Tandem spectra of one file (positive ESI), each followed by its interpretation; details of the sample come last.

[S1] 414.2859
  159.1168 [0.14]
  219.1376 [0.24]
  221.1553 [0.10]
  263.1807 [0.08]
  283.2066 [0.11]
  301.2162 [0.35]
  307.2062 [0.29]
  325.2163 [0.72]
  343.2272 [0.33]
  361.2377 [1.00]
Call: Tentative formulas, best first: C22H40NO6+ 0.64. Assuming C22H40NO6+: fragment formulas: 361.2377 C22H33O4+, 343.2272 C22H31O3+, 325.2163 C22H29O2+, 301.2162 C20H29O2+, 283.2066 C20H27O+, 221.1553 C14H21O2+, 159.1168 C12H15+. It comes off at 423 s.

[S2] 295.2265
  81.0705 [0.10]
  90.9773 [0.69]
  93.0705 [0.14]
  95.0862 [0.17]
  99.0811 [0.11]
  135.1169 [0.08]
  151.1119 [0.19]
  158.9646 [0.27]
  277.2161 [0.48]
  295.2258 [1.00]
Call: Neutral losses: H2O to 277.2161. Low-mass fragments fit 135.1169 C10H15+, 99.0811 C6H11O+, 95.0862 C7H11+, 93.0705 C7H9+, 81.0705 C6H9+. It comes off at 470 s.

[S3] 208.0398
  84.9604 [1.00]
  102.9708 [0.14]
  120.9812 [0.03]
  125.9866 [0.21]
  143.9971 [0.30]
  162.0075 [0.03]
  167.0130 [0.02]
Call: Likely calcium adduct ion: CaC7H10N3O2+. Estimated probability 0.80. It comes off at 496 s.

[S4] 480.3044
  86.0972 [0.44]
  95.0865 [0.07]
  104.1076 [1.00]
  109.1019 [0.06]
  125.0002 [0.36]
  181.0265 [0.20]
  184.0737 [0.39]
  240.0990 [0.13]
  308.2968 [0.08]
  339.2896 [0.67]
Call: Low-mass fragments fit 109.1019 C8H13+, 104.1076 C5H14NO+, 95.0865 C7H11+, 86.0972 C5H12N+. Often a marker: 104.1076 (choline); isomers are possible. Tentative formulas, best first: C23H43N3NaO6+ 0.08. It comes off at 570 s.

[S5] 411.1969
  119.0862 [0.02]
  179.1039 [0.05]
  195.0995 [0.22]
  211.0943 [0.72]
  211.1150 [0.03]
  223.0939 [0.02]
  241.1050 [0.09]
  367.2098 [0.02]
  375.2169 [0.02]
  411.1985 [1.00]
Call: C19H32NaO8+; most likely C19H32O8 as [M+Na]+. No structure assigned. Estimated probability 0.87. It comes off at 429 s.
Fragment ions: 411.1985 precursor | 241.1050 C10H18NaO5+ | 211.0943 C9H16NaO4+ | 195.0995 C9H16NaO3+ | 179.1039 C9H16NaO2+
Possible structures for C19H32O8 [M+Na]+ (probability): 11% 9-(8-carboxyoctanoyloxymethoxy)-9-oxononanoic acid, O=C(O)CCCCCCCC(=O)OCOC(=O)CCCCCCCC(=O)O | 89% something else

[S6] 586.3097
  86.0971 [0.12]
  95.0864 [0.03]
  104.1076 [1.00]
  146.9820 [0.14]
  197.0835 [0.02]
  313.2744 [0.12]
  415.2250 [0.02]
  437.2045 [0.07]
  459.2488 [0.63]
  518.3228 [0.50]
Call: Low-mass fragments fit 104.1076 C5H14NO+, 86.0971 C5H12N+. Often a marker: 104.1076 (choline); isomers are possible. It comes off at 563 s.

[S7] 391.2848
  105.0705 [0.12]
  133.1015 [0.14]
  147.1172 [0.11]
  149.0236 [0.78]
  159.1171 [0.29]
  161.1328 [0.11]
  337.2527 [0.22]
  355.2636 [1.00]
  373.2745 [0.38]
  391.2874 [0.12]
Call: [M+H]+ of C24H38O4; probably 12-Ketolithocholic acid, CC(CCC(=O)O)C1CCC2C3CCC4CC(O)CCC4(C)C3CC(=O)C12C or a near isomer. Likely class: Steroids and steroid derivatives. Estimated probability 0.75. It comes off at 432 s.
Fragment ions: 391.2874 precursor | 373.2745 C24H37O3+ loss of H2O | 355.2636 C24H35O2+ loss of 2 H2O | 337.2527 C24H33O+ loss of 3 H2O | 161.1328 C12H17+ | 159.1171 C12H15+ | 149.0236 C8H5O3+ | 147.1172 C11H15+ | 133.1015 C10H13+ | 105.0705 C8H9+
Possible structures for C24H38O4 [M+H]+ (probability): 28% 12-Ketolithocholic acid, CC(CCC(=O)O)C1CCC2C3CCC4CC(O)CCC4(C)C3CC(=O)C12C | 12% 3beta-Hydroxy-11-oxo-5beta-cholan-24-oic Acid, CC(CCC(=O)O)C1CCC2C3CCC4CC(O)CCC4(C)C3C(=O)CC12C | 6% 3alpha,7beta-Dihydroxy-5beta-chol-22-en-24-oic Acid, CC(C=CC(=O)O)C1CCC2C3C(O)CC4CC(O)CCC4(C)C3CCC12C | 5% 7beta-Hydroxy-12-oxo-5beta-cholan-24-oic Acid, CC(CCC(=O)O)C1CCC2C3C(O)CC4CCCCC4(C)C3CC(=O)C12C | 49% something else

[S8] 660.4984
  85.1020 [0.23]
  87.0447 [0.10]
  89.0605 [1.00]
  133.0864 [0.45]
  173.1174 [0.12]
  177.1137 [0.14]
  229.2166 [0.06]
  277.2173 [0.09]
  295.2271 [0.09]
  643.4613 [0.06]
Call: Low-mass fragments fit 133.0864 C6H13O3+, 89.0605 C4H9O2+, 87.0447 C4H7O2+, 85.1020 C6H13+. Often a marker: 133.0864 (polyethylene glycol unit), 89.0605 (polyethylene glycol unit); isomers are possible. It comes off at 562 s.

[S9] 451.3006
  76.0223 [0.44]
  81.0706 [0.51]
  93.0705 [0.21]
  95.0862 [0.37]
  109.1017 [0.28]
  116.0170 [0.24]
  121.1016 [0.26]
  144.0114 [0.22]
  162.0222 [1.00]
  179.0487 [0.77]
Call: C25H43N2O3S+; most likely C25H42N2O3S as [M+H]+. No structure assigned. Likely class: Carboxylic acids and derivatives. Estimated probability 0.77. It comes off at 559 s.
Fragment ions: 179.0487 C5H11N2O3S+ | 162.0222 C5H8NO3S+ | 144.0114 C5H6NO2S+ | 121.1016 C9H13+ | 116.0170 C4H6NOS+ | 109.1017 C8H13+ | 95.0862 C7H11+ | 93.0705 C7H9+ | 81.0706 C6H9+ | 76.0223 C2H6NS+
Possible structures for C25H42N2O3S [M+H]+ (probability): 47% S-[(2E,6E,10E)-geranylgeranyl]-cysteinylglycine, CC(C)=CCCC(C)=CCCC(C)=CCCC(C)=CCSCC(N)C(=O)NCC(=O)O | 53% something else

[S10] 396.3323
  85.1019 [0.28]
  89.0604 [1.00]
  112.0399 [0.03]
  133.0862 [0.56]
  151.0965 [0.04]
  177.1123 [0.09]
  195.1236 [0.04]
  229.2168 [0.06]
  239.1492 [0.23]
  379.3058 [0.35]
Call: Tentatively 2-[2-[2-[2-(2-decoxyethoxy)ethoxy]ethoxy]ethoxy]ethanol, CCCCCCCCCCOCCOCCOCCOCCOCCO or a related isomer (C20H42O6, [M+NH4]+). Likely class: Organooxygen compounds. Estimated probability 0.51. It comes off at 567 s.
Fragment ions: 379.3058 C20H43O6+ loss of NH3 | 239.1492 C10H23O6+ | 177.1123 C8H17O4+ | 133.0862 C6H13O3+ | 89.0604 C4H9O2+ | 85.1019 C6H13+
Possible structures for C20H42O6 [M+NH4]+ (probability): 51% 2-[2-[2-[2-(2-decoxyethoxy)ethoxy]ethoxy]ethoxy]ethanol, CCCCCCCCCCOCCOCCOCCOCCOCCO | 6% CCCCC(C)CCCCOCCOCCOCCOCCOCCO | 5% CCCCCCC(C)CCOCCOCCOCCOCCOCCO | 4% CC(C)CCCCCCCOCCOCCOCCOCCOCCO | 4% CCCCCC(C)CCCOCCOCCOCCOCCOCCO | 30% something else

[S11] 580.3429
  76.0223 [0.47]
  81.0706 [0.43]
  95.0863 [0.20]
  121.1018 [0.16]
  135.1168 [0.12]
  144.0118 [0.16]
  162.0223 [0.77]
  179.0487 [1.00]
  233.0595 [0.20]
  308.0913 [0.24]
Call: C30H50N3O6S+; most likely C30H49N3O6S as [M+H]+. No structure assigned. Likely class: Carboxylic acids and derivatives. Estimated probability 0.89. It comes off at 556 s.
Fragment ions: 308.0913 C10H18N3O6S+ | 179.0487 C5H11N2O3S+ | 162.0223 C5H8NO3S+ | 144.0118 C5H6NO2S+ | 135.1168 C10H15+ | 121.1018 C9H13+ | 95.0863 C7H11+ | 81.0706 C6H9+ | 76.0223 C2H6NS+
Possible structures for C30H49N3O6S [M+H]+ (probability): 47% CC(C)=CCCC(C)=CCCC(C)=CCCC(C)=CCSCC(NC(=O)CCC(N)C(=O)O)C(=O)NCC(=O)O | 14% CC(C)=CCCC(C)=CCCC(C)=CCCC(C)=CCNC(CCC(=O)NC(CS)C(=O)NCC(=O)O)C(=O)O | 39% something else

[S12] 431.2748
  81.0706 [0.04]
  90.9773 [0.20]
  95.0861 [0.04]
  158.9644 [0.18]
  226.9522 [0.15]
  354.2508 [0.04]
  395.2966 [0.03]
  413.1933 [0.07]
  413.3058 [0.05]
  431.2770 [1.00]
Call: Low-mass fragments fit 95.0861 C7H11+, 81.0706 C6H9+. It comes off at 430 s.

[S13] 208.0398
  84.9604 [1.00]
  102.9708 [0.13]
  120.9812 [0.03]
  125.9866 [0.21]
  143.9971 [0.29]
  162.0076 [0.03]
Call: Likely calcium adduct ion: CaC7H10N3O2+. Estimated probability 0.80. It comes off at 434 s.

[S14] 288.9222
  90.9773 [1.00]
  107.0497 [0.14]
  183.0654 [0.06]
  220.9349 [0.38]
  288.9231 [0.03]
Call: Reads as inorganic or metal-containing ion. Estimated probability 0.65. It comes off at 448 s.

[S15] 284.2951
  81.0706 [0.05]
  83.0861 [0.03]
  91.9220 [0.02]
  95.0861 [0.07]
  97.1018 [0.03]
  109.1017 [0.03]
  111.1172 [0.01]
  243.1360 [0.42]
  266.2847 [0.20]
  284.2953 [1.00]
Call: Ion formula C18H38NO+; adduct and structure open. May be an in-source fragment. It comes off at 566 s.

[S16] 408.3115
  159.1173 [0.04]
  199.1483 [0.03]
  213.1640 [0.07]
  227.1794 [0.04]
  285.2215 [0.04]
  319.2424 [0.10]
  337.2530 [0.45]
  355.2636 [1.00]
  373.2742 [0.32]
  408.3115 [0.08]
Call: [M+NH4]+ of C24H38O4; probably 7alpha-hydroxy-3-oxo-5beta-cholan-24-oate, CC(CCC(=O)O)C1CCC2C3C(O)CC4CC(=O)CCC4(C)C3CCC12C or a near isomer. Likely class: Steroids and steroid derivatives. Estimated probability 0.82. It comes off at 537 s.
Fragment ions: 408.3115 precursor | 373.2742 C24H37O3+ loss of H2O + NH3 | 355.2636 C24H35O2+ loss of 2 H2O + NH3 | 337.2530 C24H33O+ loss of H9NO3 | 319.2424 C24H31+ loss of H11NO4 | 213.1640 C16H21+
Possible structures for C24H38O4 [M+NH4]+ (probability): 28% 12alpha-hydroxy-3-oxo-5beta-cholan-24-oate, CC(CCC(=O)O)C1CCC2C3CCC4CC(=O)CCC4(C)C3CC(O)C12C | 21% 7alpha-hydroxy-3-oxo-5beta-cholan-24-oate, CC(CCC(=O)O)C1CCC2C3C(O)CC4CC(=O)CCC4(C)C3CCC12C | 3% CC(CCC(=O)O)C1CCC2C3CC(=O)C4CC(O)CCC4(C)C3CCC12C | 48% something else

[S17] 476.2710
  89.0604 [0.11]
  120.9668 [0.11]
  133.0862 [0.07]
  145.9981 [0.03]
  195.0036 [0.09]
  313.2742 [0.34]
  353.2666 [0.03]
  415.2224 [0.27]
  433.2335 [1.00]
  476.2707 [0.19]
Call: Low-mass fragments fit 133.0862 C6H13O3+, 89.0604 C4H9O2+. It comes off at 561 s.

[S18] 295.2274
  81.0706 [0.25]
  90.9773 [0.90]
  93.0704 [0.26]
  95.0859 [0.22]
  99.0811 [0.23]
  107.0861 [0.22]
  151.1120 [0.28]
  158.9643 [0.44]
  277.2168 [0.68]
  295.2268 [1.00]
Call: Ion formula C18H31O3+; adduct and structure open. Estimated probability 1.00. It comes off at 425 s.
Fragment ions: 295.2268 precursor | 277.2168 C18H29O2+ loss of H2O | 151.1120 C10H15O+ | 107.0861 C8H11+ | 99.0811 C6H11O+ | 95.0859 C7H11+ | 93.0704 C7H9+ | 81.0706 C6H9+

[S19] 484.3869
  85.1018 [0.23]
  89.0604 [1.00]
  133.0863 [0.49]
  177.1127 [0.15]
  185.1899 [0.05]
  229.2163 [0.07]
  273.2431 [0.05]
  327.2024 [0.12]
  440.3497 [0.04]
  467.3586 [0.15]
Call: Tentatively CCCCCCCCCCOCCOCCOCCOCCOCCOCCOCCO or a related isomer (C24H50O8, [M+NH4]+). Likely class: Organooxygen compounds. Estimated probability 0.66. It comes off at 566 s.
Fragment ions: 467.3586 C24H51O8+ loss of NH3 | 327.2024 C14H31O8+ | 229.2163 C14H29O2+ | 185.1899 C12H25O+ | 177.1127 C8H17O4+ | 133.0863 C6H13O3+ | 89.0604 C4H9O2+ | 85.1018 C6H13+
Possible structures for C24H50O8 [M+NH4]+ (probability): 66% CCCCCCCCCCOCCOCCOCCOCCOCCOCCOCCO | 34% something else

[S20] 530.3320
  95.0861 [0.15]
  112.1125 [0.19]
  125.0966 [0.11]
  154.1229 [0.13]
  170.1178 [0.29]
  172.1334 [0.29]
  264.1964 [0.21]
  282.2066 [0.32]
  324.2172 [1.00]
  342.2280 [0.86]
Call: Best ion formula, uncertain: C27H48NO9+. Estimated probability 0.69. It comes off at 479 s.
Fragment ions: 342.2280 C18H32NO5+ | 324.2172 C18H30NO4+ | 282.2066 C16H28NO3+ | 264.1964 C16H26NO2+ | 172.1334 C9H18NO2+ | 170.1178 C9H16NO2+ | 154.1229 C9H16NO+ | 125.0966 C8H13O+ | 112.1125 C7H14N+ | 95.0861 C7H11+

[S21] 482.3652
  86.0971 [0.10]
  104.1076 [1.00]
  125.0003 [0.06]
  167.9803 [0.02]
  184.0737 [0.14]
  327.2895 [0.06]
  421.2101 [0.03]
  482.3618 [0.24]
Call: Low-mass fragments fit 104.1076 C5H14NO+, 86.0971 C5H12N+. Often a marker: 104.1076 (choline); isomers are possible. Tentative formulas, best first: C31H48NO3+ 0.26. It comes off at 570 s.

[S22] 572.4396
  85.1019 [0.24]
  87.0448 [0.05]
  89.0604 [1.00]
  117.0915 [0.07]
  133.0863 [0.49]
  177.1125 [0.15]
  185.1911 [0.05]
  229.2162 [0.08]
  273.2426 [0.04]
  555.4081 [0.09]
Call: Tentatively CCCCCCCCCCOCCOCCOCCOCCOCCOCCOCCOCCOCCO or a related isomer (C28H58O10, [M+NH4]+). Likely class: Organooxygen compounds. Estimated probability 0.52. It comes off at 565 s.
Fragment ions: 273.2426 C16H33O3+ | 229.2162 C14H29O2+ | 185.1911 C12H25O+ | 177.1125 C8H17O4+ | 133.0863 C6H13O3+ | 117.0915 C6H13O2+ | 89.0604 C4H9O2+ | 87.0448 C4H7O2+ | 85.1019 C6H13+
Possible structures for C28H58O10 [M+NH4]+ (probability): 52% CCCCCCCCCCOCCOCCOCCOCCOCCOCCOCCOCCOCCO | 4% CC(C)CCCCCCCOCCOCCOCCOCCOCCOCCOCCOCCOCCO | 44% something else

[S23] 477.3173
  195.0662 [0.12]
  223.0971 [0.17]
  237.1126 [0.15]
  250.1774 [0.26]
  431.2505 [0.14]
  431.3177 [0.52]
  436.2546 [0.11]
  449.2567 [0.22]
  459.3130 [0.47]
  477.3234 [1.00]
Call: Not annotated. It comes off at 537 s.

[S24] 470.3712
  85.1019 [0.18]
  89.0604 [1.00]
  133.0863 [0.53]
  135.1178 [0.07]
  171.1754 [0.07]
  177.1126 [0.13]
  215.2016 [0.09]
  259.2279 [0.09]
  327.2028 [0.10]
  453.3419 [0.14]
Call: [M+NH4]+ of C23H48O8; best candidate, uncertain: CCCCCCCCCOCCOCCOCCOCCOCCOCCOCCO. Likely class: Organooxygen compounds. Estimated probability 0.61. It comes off at 543 s.
Fragment ions: 453.3419 C23H49O8+ loss of NH3 | 327.2028 C14H31O8+ | 215.2016 C13H27O2+ | 177.1126 C8H17O4+ | 171.1754 C11H23O+ | 135.1178 C10H15+ | 133.0863 C6H13O3+ | 89.0604 C4H9O2+ | 85.1019 C6H13+
Possible structures for C23H48O8 [M+NH4]+ (probability): 61% CCCCCCCCCOCCOCCOCCOCCOCCOCCOCCO | 39% something else

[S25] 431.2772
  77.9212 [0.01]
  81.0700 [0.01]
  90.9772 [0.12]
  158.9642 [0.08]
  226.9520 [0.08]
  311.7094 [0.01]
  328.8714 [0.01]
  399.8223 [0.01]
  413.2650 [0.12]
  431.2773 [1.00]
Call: Best ion formula, uncertain: C24H40NaO5+. It comes off at 474 s.

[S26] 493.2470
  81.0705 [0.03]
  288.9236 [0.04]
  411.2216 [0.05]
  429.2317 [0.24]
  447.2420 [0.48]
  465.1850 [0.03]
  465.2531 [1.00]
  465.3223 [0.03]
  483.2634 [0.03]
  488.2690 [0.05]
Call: Neutral losses: CO to 465.2531, CH2O2 to 447.2420, CH2O2 + H2O to 429.2317. Tentative formulas, best first: C30H34N2NaO3+ 0.11. It comes off at 418 s.

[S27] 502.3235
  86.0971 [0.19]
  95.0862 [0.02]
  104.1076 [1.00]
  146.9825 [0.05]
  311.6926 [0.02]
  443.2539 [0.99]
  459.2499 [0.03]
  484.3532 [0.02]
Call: Low-mass fragments fit 104.1076 C5H14NO+, 86.0971 C5H12N+. Often a marker: 104.1076 (choline), 86.0971 (leucine or isoleucine immonium); isomers are possible. It comes off at 571 s.

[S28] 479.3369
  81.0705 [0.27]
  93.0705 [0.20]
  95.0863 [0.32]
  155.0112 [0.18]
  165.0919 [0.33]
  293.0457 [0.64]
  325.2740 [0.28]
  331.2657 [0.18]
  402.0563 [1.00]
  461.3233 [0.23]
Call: Best ion formula, uncertain: C28H47O6+. This scan alone may not settle the call. Estimated probability 0.60. It comes off at 565 s.
Fragment ions: 331.2657 C22H35O2+ | 325.2740 C20H37O3+ | 165.0919 C10H13O2+ | 95.0863 C7H11+ | 93.0705 C7H9+ | 81.0705 C6H9+

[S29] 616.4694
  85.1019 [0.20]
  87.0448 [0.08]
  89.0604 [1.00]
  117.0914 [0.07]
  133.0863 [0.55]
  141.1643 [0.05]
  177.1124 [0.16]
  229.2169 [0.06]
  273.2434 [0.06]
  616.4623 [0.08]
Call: Low-mass fragments fit 133.0863 C6H13O3+, 117.0914 C6H13O2+, 89.0604 C4H9O2+, 87.0448 C4H7O2+, 85.1019 C6H13+. Often a marker: 133.0863 (polyethylene glycol unit), 89.0604 (polyethylene glycol unit); isomers are possible. It comes off at 564 s.

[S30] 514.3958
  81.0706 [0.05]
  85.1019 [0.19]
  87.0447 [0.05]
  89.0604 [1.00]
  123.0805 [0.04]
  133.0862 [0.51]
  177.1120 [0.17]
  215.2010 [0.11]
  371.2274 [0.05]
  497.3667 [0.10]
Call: [M+NH4]+ of C25H52O9; best candidate, uncertain: CCCCCCCCCOCCOCCOCCOCCOCCOCCOCCOCCO. Estimated probability 0.64. It comes off at 542 s.
Fragment ions: 371.2274 C16H35O9+ | 215.2010 C13H27O2+ | 177.1120 C8H17O4+ | 133.0862 C6H13O3+ | 123.0805 C8H11O+ | 89.0604 C4H9O2+ | 87.0447 C4H7O2+ | 85.1019 C6H13+ | 81.0706 C6H9+
Possible structures for C25H52O9 [M+NH4]+ (probability): 64% CCCCCCCCCOCCOCCOCCOCCOCCOCCOCCOCCO | 36% something else

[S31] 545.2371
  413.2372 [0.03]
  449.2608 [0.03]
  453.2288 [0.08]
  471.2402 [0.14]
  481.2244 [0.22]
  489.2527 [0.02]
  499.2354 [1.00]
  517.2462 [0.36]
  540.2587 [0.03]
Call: Tentative formulas, best first: C28H34N4NaO6+ 0.10. It comes off at 533 s.

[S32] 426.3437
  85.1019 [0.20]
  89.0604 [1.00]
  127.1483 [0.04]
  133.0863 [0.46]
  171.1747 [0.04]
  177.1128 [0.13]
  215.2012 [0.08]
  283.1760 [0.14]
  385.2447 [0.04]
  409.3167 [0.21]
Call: [M+NH4]+ of C21H44O7; best candidate, uncertain: CCCCCCCCCOCCOCCOCCOCCOCCOCCO. Likely class: Organooxygen compounds. Estimated probability 0.66. It comes off at 542 s.
Fragment ions: 409.3167 C21H45O7+ loss of NH3 | 283.1760 C12H27O7+ | 215.2012 C13H27O2+ | 177.1128 C8H17O4+ | 171.1747 C11H23O+ | 133.0863 C6H13O3+ | 127.1483 C9H19+ | 89.0604 C4H9O2+ | 85.1019 C6H13+
Possible structures for C21H44O7 [M+NH4]+ (probability): 66% CCCCCCCCCOCCOCCOCCOCCOCCOCCO | 34% something else

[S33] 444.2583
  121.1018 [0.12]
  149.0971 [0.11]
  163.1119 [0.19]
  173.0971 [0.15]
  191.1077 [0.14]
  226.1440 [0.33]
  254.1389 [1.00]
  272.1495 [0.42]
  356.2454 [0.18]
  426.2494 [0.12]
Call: C22H38NO8+; most likely C22H37NO8 as [M+H]+. No structure assigned. Estimated probability 0.74. It comes off at 419 s.
Fragment ions: 426.2494 C22H36NO7+ loss of H2O | 356.2454 C19H34NO5+ loss of C3H4O3 | 272.1495 C13H22NO5+ | 254.1389 C13H20NO4+ | 226.1440 C12H20NO3+ | 191.1077 C12H15O2+ | 173.0971 C12H13O+ | 163.1119 C11H15O+ | 149.0971 C10H13O+ | 121.1018 C9H13+

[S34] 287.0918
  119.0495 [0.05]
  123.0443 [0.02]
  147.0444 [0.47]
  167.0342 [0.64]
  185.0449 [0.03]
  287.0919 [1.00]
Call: Likely Sakuranetin, COc1cc(O)c2c(c1)OC(c1ccc(O)cc1)CC2=O (C16H14O5, [M+H]+). Likely class: Flavonoids. Estimated probability 0.74. It comes off at 465 s.
Fragment ions: 287.0919 precursor | 167.0342 C8H7O4+ | 147.0444 C9H7O2+ | 119.0495 C8H7O+
Possible structures for C16H14O5 [M+H]+ (probability): 74% Sakuranetin, COc1cc(O)c2c(c1)OC(c1ccc(O)cc1)CC2=O | 26% something else

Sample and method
Organism or sample type: Mus musculus
Acquired on: Q Exactive
Preparation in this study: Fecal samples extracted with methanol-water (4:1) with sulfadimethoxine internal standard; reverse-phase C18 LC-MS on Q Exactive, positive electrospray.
Material: feces
Health: healthy
Method: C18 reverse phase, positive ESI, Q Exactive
Extract: methanol-water (4:1)
Title: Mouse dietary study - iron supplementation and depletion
Keywords: Dietary study, iron, metals
Repository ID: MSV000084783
